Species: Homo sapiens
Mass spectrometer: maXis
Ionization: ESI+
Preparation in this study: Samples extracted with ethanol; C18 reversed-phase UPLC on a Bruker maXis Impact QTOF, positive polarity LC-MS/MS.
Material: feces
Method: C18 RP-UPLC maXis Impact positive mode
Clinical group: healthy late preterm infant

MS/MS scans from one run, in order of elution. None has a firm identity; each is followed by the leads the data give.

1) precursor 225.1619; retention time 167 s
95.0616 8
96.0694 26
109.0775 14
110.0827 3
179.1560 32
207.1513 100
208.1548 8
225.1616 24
[M+H]+ of C12H20N2O2; best candidate, uncertain: 8-(1-methylimidazol-2-yl)octanoic acid, Cn1ccnc1CCCCCCCC(=O)O. Likely class: Fatty Acyls. Confidence 0.50.
Annotated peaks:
- m/z 95.0616 C5H7N2+
- m/z 109.0775 C6H9N2+
- m/z 179.1560 C11H19N2+ loss of CH2O2
- m/z 207.1513 C12H19N2O+ loss of H2O
- m/z 225.1616 C12H21N2O2+ (precursor)
Possible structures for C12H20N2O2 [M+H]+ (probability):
- 50% 8-(1-methylimidazol-2-yl)octanoic acid, Cn1ccnc1CCCCCCCC(=O)O
- 50% other

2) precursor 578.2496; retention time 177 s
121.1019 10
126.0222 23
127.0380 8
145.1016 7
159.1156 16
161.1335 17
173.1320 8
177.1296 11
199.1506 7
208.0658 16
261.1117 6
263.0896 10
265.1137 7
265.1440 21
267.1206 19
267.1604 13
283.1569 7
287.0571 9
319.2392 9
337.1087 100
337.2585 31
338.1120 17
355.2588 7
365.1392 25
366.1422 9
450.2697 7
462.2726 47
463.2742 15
Ion formula probably C26H44NO9S2+. Likely class: Steroids and steroid derivatives. Confidence 0.83.
Annotated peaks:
- m/z 121.1019 C9H13+
- m/z 126.0222 C2H8NO3S+
- m/z 127.0380 C6H7O3+
- m/z 145.1016 C11H13+
- m/z 161.1335 C12H17+
- m/z 173.1320 C13H17+
- m/z 208.0658 C7H14NO4S+
- m/z 261.1117 C15H17O4+
- m/z 265.1137 C11H21O5S+
- m/z 265.1440 C15H21O4+
- m/z 267.1604 C15H23O4+
- m/z 337.1087 C17H21O5S+
Possible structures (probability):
- 7% 3-Sulfocholyltaurine, CC(CCC(=O)NCCS(=O)(=O)O)C1CCC2C3C(O)CC4CC(OS(=O)(=O)O)CCC4(C)C3CC(O)C12C as [M+H-H2O]+
- 5% CC(CCC(=O)NCCS(=O)(=O)O)C1CCC2C3C(O)C=C4CC(OS(=O)(=O)O)CCC4(C)C3CCC12C as [M+H]+
- 5% CC(CCC(=O)NCCS(=O)(=O)O)C1CCC2C3C(OS(=O)(=O)O)C(O)C4CC(O)CCC4(C)C3CCC12C as [M+H-H2O]+
- 83% other

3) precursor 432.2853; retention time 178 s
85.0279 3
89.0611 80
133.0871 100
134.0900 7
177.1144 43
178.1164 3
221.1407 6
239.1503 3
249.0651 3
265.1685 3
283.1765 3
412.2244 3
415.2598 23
[M+NH4]+ of C18H38O10, probably Nonaethylene glycol, OCCOCCOCCOCCOCCOCCOCCOCCOCCO. Likely class: Organooxygen compounds. Confidence 0.86.
Annotated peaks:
- m/z 89.0611 C4H9O2+ from *CCOCCO
- m/z 133.0871 C6H13O3+ from *CCOCCOCCO
- m/z 177.1144 C8H17O4+ from *CCOCCOCCOCCO
- m/z 221.1407 C10H21O5+ from *CCOCCOCCOCCOCCO
- m/z 415.2598 C18H39O10+ loss of NH3
Possible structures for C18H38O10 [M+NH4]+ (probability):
- 86% Nonaethylene glycol, OCCOCCOCCOCCOCCOCCOCCOCCOCCO
- 14% other

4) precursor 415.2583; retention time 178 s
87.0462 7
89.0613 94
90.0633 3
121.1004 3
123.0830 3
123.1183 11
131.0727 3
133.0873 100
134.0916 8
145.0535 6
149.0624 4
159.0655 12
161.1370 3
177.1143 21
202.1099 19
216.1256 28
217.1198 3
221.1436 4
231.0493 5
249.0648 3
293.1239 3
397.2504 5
[M+H]+ of C18H38O10, probably Nonaethylene glycol, OCCOCCOCCOCCOCCOCCOCCOCCOCCO. Likely class: Organooxygen compounds. Confidence 0.84.
Annotated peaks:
- m/z 87.0462 C4H7O2+
- m/z 89.0613 C4H9O2+ from *CCOCCO
- m/z 123.1183 C9H15+
- m/z 133.0873 C6H13O3+ from *CCOCCOCCO
- m/z 159.0655 C7H11O4+
- m/z 177.1143 C8H17O4+ from *CCOCCOCCOCCO
Possible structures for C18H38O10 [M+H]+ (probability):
- 84% Nonaethylene glycol, OCCOCCOCCOCCOCCOCCOCCOCCOCCO
- 16% other

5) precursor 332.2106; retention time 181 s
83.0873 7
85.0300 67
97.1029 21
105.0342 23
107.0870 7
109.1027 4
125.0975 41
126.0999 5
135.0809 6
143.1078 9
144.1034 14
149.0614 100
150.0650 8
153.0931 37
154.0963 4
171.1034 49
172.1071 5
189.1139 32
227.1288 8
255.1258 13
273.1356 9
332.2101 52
Probably CAR 9:1;O2, C16H29NO6, as [M+H]+. Confidence 0.78.
Annotated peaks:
- m/z 83.0873 C6H11+
- m/z 85.0300 C4H5O2+
- m/z 97.1029 C7H13+
- m/z 105.0342 C7H5O+
- m/z 107.0870 C8H11+
- m/z 125.0975 C8H13O+
- m/z 135.0809 C9H11O+
- m/z 143.1078 C8H15O2+
- m/z 144.1034 C7H14NO2+
- m/z 149.0614 C9H9O2+
- m/z 153.0931 C9H13O2+
- m/z 171.1034 C9H15O3+
- m/z 189.1139 C9H17O4+
- m/z 227.1288 C12H19O4+
- m/z 255.1258 C13H19O5+ loss of C3H11NO
- m/z 273.1356 C13H21O6+ loss of C3H9N
- m/z 332.2101 C16H30NO6+ (precursor)

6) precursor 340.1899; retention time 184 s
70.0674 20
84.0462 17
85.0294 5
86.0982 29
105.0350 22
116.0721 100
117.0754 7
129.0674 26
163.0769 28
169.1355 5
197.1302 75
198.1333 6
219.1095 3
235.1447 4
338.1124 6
Ion C16H26N3O5+, likely [M+H]+ of C16H25N3O5; structure open. Confidence 0.76.
Annotated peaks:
- m/z 70.0674 C4H8N+
- m/z 84.0462 C4H6NO+
- m/z 85.0294 C4H5O2+
- m/z 86.0982 C5H12N+
- m/z 105.0350 C7H5O+
- m/z 116.0721 C5H10NO2+
- m/z 129.0674 C5H9N2O2+
- m/z 163.0769 C10H11O2+
- m/z 169.1355 C9H17N2O+
- m/z 197.1302 C10H17N2O2+
Possible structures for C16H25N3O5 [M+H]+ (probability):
- 33% CCC(C)C(NC(=O)C1CCC(=O)N1)C(=O)N1CCCC1C(=O)O
- 9% CC(C)CC(NC(=O)C1CCC(=O)N1)C(=O)N1CCCC1C(=O)O
- 58% other

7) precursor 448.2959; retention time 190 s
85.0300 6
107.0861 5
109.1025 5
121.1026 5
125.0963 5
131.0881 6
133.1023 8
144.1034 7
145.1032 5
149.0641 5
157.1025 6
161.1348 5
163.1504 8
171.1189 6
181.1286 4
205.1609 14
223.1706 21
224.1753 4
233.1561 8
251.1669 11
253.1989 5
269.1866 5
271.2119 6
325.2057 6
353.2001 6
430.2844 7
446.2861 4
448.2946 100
Losses from the precursor: H2O to 430.2844. Low-mass fragments fit 163.1504 C12H19+, 121.1026 C9H13+, 109.1025 C8H13+, 85.0300 C4H5O2+. No confident formula. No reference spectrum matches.

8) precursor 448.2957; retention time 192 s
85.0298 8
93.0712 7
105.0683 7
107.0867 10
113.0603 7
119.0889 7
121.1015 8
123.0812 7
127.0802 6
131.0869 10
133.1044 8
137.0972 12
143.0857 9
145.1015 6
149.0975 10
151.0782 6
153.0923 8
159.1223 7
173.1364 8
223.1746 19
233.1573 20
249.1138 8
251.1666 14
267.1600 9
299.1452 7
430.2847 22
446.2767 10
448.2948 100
Losses from the precursor: H2O to 430.2847. Low-mass fragments fit 107.0867 C8H11+, 93.0712 C7H9+, 85.0298 C4H5O2+. No confident formula. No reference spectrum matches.

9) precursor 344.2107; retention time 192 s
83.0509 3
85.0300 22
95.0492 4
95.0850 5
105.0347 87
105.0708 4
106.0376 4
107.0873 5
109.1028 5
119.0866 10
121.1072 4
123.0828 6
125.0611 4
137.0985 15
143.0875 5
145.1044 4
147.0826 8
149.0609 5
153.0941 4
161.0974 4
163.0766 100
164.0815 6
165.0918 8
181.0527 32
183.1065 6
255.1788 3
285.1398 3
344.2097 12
Ion formula probably C17H30NO6+. Confidence 0.56.
Annotated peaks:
- m/z 85.0300 C4H5O2+
- m/z 95.0850 C7H11+
- m/z 105.0347 C7H5O+
- m/z 107.0873 C8H11+
- m/z 109.1028 C8H13+
- m/z 119.0866 C9H11+
- m/z 123.0828 C8H11O+
- m/z 125.0611 C7H9O2+
- m/z 137.0985 C9H13O+
- m/z 143.0875 C11H11+
- m/z 147.0826 C10H11O+
- m/z 149.0609 C9H9O2+
- m/z 161.0974 C11H13O+
- m/z 163.0766 C10H11O2+
- m/z 165.0918 C10H13O2+
- m/z 344.2097 C17H30NO6+ (precursor)

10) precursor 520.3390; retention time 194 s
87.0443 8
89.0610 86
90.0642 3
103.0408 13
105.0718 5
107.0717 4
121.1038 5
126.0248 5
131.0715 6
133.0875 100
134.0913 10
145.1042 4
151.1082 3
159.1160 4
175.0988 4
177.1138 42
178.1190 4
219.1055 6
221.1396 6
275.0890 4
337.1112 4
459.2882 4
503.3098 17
[M+NH4]+ of C22H46O12, probably undecaethylene glycol, OCCOCCOCCOCCOCCOCCOCCOCCOCCOCCOCCO. Confidence 0.83.
Annotated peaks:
- m/z 87.0443 C4H7O2+
- m/z 89.0610 C4H9O2+ from *CCOCCO
- m/z 103.0408 C4H7O3+
- m/z 105.0718 C8H9+
- m/z 131.0715 C6H11O3+
- m/z 133.0875 C6H13O3+ from *CCOCCOCCO
- m/z 159.1160 C12H15+
- m/z 177.1138 C8H17O4+ from *CCOCCOCCOCCO
- m/z 221.1396 C10H21O5+ from *CCOCCOCCOCCOCCO
- m/z 503.3098 C22H47O12+ loss of NH3
Possible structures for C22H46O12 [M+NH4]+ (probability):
- 83% undecaethylene glycol, OCCOCCOCCOCCOCCOCCOCCOCCOCCOCCOCCO
- 17% other

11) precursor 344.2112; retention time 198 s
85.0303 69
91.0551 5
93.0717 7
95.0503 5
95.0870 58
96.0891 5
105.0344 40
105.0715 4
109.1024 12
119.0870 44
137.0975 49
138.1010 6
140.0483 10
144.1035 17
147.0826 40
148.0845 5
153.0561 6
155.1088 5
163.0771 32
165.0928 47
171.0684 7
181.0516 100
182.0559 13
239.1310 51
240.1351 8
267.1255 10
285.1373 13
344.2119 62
Tentatively the lipid CAR 10:2;O2 (C17H29NO6, [M+H]+). Confidence 0.55.
Annotated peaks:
- m/z 85.0303 C4H5O2+
- m/z 91.0551 C7H7+
- m/z 93.0717 C7H9+
- m/z 95.0503 C6H7O+
- m/z 95.0870 C7H11+
- m/z 105.0344 C7H5O+
- m/z 105.0715 C8H9+
- m/z 109.1024 C8H13+
- m/z 119.0870 C9H11+
- m/z 137.0975 C9H13O+
- m/z 144.1035 C7H14NO2+
- m/z 147.0826 C10H11O+
- m/z 153.0561 C8H9O3+
- m/z 155.1088 C9H15O2+
- m/z 163.0771 C10H11O2+
- m/z 165.0928 C10H13O2+
- m/z 181.0516 C9H9O4+
- m/z 239.1310 C13H19O4+
- m/z 267.1255 C14H19O5+ loss of C3H11NO
- m/z 285.1373 C14H21O6+ loss of C3H9N
- m/z 344.2119 C17H30NO6+ (precursor)

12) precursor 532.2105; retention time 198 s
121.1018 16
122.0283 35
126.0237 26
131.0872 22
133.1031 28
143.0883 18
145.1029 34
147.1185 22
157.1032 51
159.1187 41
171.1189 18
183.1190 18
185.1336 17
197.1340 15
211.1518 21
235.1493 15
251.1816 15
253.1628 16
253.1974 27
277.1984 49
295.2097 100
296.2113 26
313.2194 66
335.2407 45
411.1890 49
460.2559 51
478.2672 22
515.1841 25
Losses from the precursor: NH3 to 515.1841. Tentative formulas, best first: C26H34N3O7S+ 0.27. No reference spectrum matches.

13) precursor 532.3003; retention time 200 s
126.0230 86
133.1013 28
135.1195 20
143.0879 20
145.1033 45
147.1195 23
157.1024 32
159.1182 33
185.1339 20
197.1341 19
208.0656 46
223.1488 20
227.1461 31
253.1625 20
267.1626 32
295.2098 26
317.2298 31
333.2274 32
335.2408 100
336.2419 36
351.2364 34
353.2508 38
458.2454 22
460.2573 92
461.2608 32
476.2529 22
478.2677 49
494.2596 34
Ion formula probably C26H46NO8S+. Confidence 0.54.
Annotated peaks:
- m/z 126.0230 C2H8NO3S+
- m/z 133.1013 C10H13+
- m/z 135.1195 C10H15+
- m/z 145.1033 C11H13+
- m/z 157.1024 C12H13+
- m/z 159.1182 C12H15+
- m/z 185.1339 C14H17+
- m/z 197.1341 C15H17+
- m/z 208.0656 C7H14NO4S+
- m/z 223.1488 C17H19+
- m/z 460.2573 C26H38NO4S+ loss of H8O4
- m/z 478.2677 C26H40NO5S+ loss of 3 H2O
Possible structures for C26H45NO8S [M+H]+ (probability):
- 10% CC(CCC(=O)NCCS(=O)(=O)O)C1CCC2C3C(O)CC4C(O)C(O)CCC4(C)C3CC(O)C12C
- 7% CC(CCC(=O)NCCS(=O)(=O)O)C1CCC2(O)C3C(O)CC4CC(O)CC(O)C4(C)C3CCC12C
- 6% CCC12CCC(O)CC1C(O)C(O)C1C3CCC(C(C)CCC(=O)NCCS(=O)(=O)O)C3C(O)CC12
- 77% other

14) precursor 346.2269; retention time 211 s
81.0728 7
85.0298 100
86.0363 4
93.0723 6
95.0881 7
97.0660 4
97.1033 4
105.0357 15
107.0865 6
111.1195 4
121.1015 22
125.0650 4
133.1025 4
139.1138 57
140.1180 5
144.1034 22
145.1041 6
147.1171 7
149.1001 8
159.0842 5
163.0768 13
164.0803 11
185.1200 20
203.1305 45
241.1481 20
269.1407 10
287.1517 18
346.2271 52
Probably CAR 10:1;O2, C17H31NO6, as [M+H]+. Confidence 0.75.
Annotated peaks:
- m/z 85.0298 C4H5O2+
- m/z 97.0660 C6H9O+
- m/z 97.1033 C7H13+
- m/z 105.0357 C7H5O+
- m/z 107.0865 C8H11+
- m/z 121.1015 C9H13+
- m/z 139.1138 C9H15O+
- m/z 144.1034 C7H14NO2+
- m/z 147.1171 C11H15+
- m/z 163.0768 C10H11O2+
- m/z 185.1200 C10H17O3+
- m/z 203.1305 C10H19O4+
- m/z 269.1407 C14H21O5+ loss of C3H11NO
- m/z 287.1517 C14H23O6+ loss of C3H9N
- m/z 346.2271 C17H32NO6+ (precursor)

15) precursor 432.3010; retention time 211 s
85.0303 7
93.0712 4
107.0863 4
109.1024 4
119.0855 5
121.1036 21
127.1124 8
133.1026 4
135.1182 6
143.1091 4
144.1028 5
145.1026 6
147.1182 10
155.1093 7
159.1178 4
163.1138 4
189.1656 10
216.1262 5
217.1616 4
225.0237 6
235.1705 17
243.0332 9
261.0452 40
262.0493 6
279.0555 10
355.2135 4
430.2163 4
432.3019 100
Low-mass fragments fit 155.1093 C9H15O2+, 143.1091 C8H15O2+, 135.1182 C10H15+, 121.1036 C9H13+, 109.1024 C8H13+, 93.0712 C7H9+, 85.0303 C4H5O2+. No confident formula. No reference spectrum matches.
